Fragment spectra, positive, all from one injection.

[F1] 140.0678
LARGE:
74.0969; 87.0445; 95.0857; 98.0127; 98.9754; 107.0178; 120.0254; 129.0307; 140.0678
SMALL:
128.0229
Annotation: Ion formula C5H11NNaO2+; adduct and structure open. Another ion of the same compound would help confirm this. Some main peaks are unassigned, so the spectrum may be mixed. Eluted at 1.5 min.

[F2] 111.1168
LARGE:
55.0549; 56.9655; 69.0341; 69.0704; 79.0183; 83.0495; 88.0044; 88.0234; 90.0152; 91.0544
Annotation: Tentative composition C8H15+. Some main peaks are unassigned, so the spectrum may be mixed. Eluted at 1.5 min.

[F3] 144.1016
LARGE:
84.9601; 85.0288 [C4H5O2+ loss of C3H9N]; 144.1015 [C7H14NO2+ (precursor)]
SMALL:
61.0289 [C2H5O2+ loss of C5H9N]; 69.0341 [C4H5O+ loss of C3H9NO]; 97.0286; 99.0441 [C5H7O2+ loss of C2H7N]; 100.1121 [C6H14N+ loss of CO2]; 127.0385
Annotation: Ion formula C7H14NO2+; adduct and structure open. Eluted at 1.6 min.

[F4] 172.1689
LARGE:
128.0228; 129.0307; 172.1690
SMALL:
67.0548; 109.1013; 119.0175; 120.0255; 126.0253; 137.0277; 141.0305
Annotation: Likely formula C10H21NO ([M+H]+, ion C10H22NO+). Eluted at 1.6 min.

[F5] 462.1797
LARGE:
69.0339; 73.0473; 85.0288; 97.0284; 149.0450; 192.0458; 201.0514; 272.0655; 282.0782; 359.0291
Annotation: Tentative composition C16H32NO14+. Eluted at 1.5 min.

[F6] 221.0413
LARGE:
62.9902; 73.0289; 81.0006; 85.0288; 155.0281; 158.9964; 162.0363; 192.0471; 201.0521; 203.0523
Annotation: Low-mass fragments fit 85.0288 C4H5O2+, 73.0289 C3H5O2+. No confident formula. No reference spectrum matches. Eluted at 1.5 min.

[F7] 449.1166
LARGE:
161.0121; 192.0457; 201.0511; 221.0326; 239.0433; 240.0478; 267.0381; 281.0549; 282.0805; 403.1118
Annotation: Losses from the precursor: CH2O2 to 403.1118. No confident formula. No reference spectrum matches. Eluted at 1.5 min.

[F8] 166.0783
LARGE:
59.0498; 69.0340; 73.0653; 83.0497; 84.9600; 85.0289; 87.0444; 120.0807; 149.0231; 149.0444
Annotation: No confident formula. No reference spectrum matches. Eluted at 1.6 min.

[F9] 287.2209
LARGE:
60.0451; 69.0704 [C5H9+]; 98.9847; 100.0763; 104.1076; 106.0504; 107.0497 [C7H7O+ loss of C9H24O3]; 111.1168 [C8H15+ loss of C8H16O4]; 119.0854 [C9H11+ loss of C7H20O4]; 135.0805 [C9H11O+ loss of C7H20O3]
Annotation: Tentatively 2,2,4-Trimethyl-1,3-pentadienol diisobutyrate, CC(C)C(=O)OCC(C)(C)C(OC(=O)C(C)C)C(C)C (C16H30O4, [M+H]+). Eluted at 1.5 min.
Candidates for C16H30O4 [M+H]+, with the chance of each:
2,2,4-Trimethyl-1,3-pentadienol diisobutyrate, CC(C)C(=O)OCC(C)(C)C(OC(=O)C(C)C)C(C)C: 70%
2,4,4-trimethylpentane-1,3-diyl bis(2-methylpropanoate), CC(C)C(=O)OCC(C)C(OC(=O)C(C)C)C(C)(C)C: 3%
not listed: 27%

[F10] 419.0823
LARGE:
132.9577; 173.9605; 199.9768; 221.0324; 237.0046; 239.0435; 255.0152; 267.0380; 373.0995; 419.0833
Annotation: Candidate ion formulas, none certain: C18H19N4O4S2+ 0.17; C12H20N4NaO9S+ 0.16. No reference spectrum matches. Eluted at 1.5 min.

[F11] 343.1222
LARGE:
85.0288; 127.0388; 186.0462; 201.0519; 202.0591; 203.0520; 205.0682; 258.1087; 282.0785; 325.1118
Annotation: Tentative composition C12H23O11+. A better scan would help confirm this. Some main peaks are unassigned, so the spectrum may be mixed. Eluted at 1.5 min.

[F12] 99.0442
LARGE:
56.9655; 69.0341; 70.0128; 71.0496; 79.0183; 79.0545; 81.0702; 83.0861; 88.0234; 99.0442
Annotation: Tentative composition C5H7O2+. Possibly formed in the source. Some main peaks are unassigned, so the spectrum may be mixed. Eluted at 1.5 min.

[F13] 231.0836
LARGE:
60.0814; 85.0288 [C4H5O2+ loss of C4H11NaO4]; 101.0599 [C5H9O2+ loss of C3H7NaO4]; 111.0443 [C6H7O2+ loss of C2H9NaO4]; 127.0322; 129.0544 [C6H9O3+ loss of C2H7NaO3]; 173.0809 [C8H13O4+ loss of H3NaO2]; 186.1047; 231.0831 [C8H16NaO6+ (precursor)]
SMALL:
72.0812
Annotation: Tentative composition C8H16NaO6+. Eluted at 1.6 min.
Candidates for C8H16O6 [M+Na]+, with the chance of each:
2-(2-hydroxyethoxy)-6-methyloxane-3,4,5-triol, CC1OC(OCCO)C(O)C(O)C1O: 8%
Eleutheroside C, CCOC1OC(CO)C(O)C(O)C1O: 4%
4-(2-hydroxyethoxy)-6-methyloxane-2,3,5-triol, CC1OC(O)C(O)C(OCCO)C1O: 3%
not listed: 85%

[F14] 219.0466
LARGE:
85.0286 [C4H5O2+ loss of C2H7NaO5]; 219.0469 [C6H12NaO7+ (precursor)]
SMALL:
69.0703; 89.0596 [C4H9O2+ loss of C2H3NaO5]; 105.0335; 111.0442 [C6H7O2+ loss of H5NaO5]; 112.1203; 141.9587; 157.0435; 158.9962
Annotation: Tentative composition C6H12NaO7+. A better scan would help confirm this. Eluted at 1.5 min.
Candidates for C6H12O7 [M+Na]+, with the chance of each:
6-hydroperoxycyclohexane-1,2,3,4,5-pentol, OOC1C(O)C(O)C(O)C(O)C1O: 4%
6-(hydroperoxymethyl)oxane-2,3,4,5-tetrol, OOCC1OC(O)C(O)C(O)C1O: 4%
1-(dioxiran-3-yl)pentane-1,2,3,4,5-pentol, OCC(O)C(O)C(O)C(O)C1OO1: 3%
2-hydroperoxy-6-(hydroxymethyl)oxane-3,4,5-triol, OCC1OC(OO)C(O)C(O)C1O: 3%
not listed: 86%

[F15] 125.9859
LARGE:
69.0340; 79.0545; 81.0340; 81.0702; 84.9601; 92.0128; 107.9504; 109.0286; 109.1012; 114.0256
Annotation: Reads as calcium adduct ion (CaC3H4NO2+). A better scan would help confirm this. Eluted at 1.5 min.

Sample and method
Organisms in the study include: Bacteria, Fungi
Instrument: Q Exactive Plus
Study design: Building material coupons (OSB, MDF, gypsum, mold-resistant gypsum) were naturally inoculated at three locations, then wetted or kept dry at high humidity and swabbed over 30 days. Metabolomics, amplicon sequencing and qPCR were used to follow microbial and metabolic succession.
Material: building material coupon swab
Setting: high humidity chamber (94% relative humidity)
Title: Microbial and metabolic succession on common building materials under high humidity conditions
